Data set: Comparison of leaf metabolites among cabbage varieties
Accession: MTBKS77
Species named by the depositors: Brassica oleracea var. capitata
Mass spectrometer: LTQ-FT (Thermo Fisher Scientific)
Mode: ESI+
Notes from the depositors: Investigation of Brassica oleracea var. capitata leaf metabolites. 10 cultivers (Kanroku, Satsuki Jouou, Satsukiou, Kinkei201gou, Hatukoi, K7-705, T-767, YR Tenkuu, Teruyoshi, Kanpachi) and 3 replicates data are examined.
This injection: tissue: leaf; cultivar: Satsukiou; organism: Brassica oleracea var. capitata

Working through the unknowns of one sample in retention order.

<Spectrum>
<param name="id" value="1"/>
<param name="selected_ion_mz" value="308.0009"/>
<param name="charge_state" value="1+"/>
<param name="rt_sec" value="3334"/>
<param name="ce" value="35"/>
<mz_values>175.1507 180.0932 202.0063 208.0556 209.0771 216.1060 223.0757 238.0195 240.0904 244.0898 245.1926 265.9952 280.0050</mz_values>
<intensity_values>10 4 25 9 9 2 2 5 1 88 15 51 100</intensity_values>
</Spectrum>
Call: Likely inorganic or metal-containing ion. This scan alone may not settle the call. Confidence 0.78.

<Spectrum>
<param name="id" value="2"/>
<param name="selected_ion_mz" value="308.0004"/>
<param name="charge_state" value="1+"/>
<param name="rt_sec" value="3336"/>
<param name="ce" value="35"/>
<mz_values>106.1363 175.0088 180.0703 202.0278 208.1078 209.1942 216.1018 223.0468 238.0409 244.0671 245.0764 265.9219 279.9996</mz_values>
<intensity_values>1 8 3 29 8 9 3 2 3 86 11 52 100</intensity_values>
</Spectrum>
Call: Likely inorganic or metal-containing ion. This scan alone may not settle the call. Confidence 0.78.

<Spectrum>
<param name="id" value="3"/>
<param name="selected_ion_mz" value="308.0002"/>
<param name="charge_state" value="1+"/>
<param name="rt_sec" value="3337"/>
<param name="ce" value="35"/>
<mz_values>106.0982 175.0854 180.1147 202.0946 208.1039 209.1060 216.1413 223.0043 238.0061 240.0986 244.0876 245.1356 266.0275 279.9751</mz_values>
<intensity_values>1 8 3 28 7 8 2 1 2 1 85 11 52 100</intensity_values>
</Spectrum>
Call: Likely inorganic or metal-containing ion. This scan alone may not settle the call. Confidence 0.78.

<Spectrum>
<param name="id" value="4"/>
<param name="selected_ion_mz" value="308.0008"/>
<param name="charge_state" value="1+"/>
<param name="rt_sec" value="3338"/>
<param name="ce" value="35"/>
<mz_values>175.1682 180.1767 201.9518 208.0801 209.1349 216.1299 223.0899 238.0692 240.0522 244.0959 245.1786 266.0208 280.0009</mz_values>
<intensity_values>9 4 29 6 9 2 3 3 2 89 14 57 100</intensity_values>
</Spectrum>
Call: Likely inorganic or metal-containing ion. This scan alone may not settle the call. Confidence 0.78.

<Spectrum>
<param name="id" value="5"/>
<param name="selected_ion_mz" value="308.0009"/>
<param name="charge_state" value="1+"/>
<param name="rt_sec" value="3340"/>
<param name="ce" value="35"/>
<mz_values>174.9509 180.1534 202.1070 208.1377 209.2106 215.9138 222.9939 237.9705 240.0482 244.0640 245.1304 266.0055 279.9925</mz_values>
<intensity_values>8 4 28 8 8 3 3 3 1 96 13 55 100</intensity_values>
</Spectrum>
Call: Likely inorganic or metal-containing ion. This scan alone may not settle the call. Confidence 0.78.

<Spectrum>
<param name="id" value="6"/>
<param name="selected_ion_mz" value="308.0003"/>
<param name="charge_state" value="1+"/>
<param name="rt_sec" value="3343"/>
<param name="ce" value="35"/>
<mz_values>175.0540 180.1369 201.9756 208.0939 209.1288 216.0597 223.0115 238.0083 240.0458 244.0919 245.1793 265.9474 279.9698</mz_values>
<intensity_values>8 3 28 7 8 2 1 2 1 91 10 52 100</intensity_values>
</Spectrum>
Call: Likely inorganic or metal-containing ion. This scan alone may not settle the call. Confidence 0.78.

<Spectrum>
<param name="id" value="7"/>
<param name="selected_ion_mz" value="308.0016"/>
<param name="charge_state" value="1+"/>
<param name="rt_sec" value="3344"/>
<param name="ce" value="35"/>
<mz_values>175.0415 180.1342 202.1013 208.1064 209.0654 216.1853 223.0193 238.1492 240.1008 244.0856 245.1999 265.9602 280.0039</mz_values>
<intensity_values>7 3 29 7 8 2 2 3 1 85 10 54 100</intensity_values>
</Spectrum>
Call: Likely inorganic or metal-containing ion. This scan alone may not settle the call. Confidence 0.78.

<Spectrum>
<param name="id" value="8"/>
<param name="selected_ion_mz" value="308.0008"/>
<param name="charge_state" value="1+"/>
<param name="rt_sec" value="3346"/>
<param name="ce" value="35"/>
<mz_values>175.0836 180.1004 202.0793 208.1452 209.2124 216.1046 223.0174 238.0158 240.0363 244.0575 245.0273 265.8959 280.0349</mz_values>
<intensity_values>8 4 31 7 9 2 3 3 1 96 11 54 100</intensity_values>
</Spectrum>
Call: Likely inorganic or metal-containing ion. This scan alone may not settle the call. Confidence 0.78.

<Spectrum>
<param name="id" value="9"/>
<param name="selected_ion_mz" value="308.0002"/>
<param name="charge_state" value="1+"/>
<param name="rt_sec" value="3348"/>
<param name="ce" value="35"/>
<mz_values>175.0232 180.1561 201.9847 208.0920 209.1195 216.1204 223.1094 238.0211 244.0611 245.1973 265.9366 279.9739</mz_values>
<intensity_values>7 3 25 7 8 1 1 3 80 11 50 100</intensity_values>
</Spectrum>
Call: Likely inorganic or metal-containing ion. This scan alone may not settle the call. Confidence 0.78.

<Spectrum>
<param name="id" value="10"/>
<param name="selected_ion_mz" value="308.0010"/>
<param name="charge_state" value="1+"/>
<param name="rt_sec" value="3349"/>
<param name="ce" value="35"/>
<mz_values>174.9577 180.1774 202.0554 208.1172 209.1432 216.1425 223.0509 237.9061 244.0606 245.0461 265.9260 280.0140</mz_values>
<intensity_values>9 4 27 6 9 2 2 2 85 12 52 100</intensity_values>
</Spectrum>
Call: Likely inorganic or metal-containing ion. This scan alone may not settle the call. Confidence 0.78.

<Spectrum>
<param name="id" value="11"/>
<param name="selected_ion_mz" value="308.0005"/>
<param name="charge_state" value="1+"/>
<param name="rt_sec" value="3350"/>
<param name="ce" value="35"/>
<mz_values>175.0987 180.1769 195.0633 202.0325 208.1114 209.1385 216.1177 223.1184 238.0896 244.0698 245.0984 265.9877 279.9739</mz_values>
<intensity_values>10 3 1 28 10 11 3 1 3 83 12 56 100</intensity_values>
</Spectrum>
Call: Likely inorganic or metal-containing ion. This scan alone may not settle the call. Confidence 0.78.

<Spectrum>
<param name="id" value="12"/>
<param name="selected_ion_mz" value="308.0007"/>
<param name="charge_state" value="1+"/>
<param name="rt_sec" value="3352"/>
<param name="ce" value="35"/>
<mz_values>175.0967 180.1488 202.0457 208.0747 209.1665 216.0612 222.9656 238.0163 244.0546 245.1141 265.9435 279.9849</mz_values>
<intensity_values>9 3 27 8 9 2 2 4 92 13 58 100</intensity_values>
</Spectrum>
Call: Likely inorganic or metal-containing ion. This scan alone may not settle the call. Confidence 0.78.

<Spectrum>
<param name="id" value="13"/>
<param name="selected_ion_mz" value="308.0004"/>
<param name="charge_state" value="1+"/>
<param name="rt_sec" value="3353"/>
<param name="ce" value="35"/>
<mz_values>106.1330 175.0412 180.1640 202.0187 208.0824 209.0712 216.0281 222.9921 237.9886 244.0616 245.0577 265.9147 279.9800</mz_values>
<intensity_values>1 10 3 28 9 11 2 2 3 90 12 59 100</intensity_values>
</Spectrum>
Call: Likely inorganic or metal-containing ion. This scan alone may not settle the call. Confidence 0.78.

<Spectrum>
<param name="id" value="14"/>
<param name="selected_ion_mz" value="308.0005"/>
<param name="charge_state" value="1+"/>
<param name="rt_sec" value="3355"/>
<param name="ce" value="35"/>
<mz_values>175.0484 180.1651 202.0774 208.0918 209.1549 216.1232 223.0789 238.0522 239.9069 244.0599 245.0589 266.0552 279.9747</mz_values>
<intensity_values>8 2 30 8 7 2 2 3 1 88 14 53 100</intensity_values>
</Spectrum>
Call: Likely inorganic or metal-containing ion. This scan alone may not settle the call. Confidence 0.78.

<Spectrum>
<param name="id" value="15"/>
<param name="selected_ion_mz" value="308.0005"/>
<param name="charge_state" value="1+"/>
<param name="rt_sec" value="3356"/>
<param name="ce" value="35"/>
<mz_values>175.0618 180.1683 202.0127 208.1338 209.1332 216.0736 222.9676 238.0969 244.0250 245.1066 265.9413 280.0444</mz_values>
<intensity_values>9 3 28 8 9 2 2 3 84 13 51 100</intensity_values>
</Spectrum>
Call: Likely inorganic or metal-containing ion. This scan alone may not settle the call. Confidence 0.78.
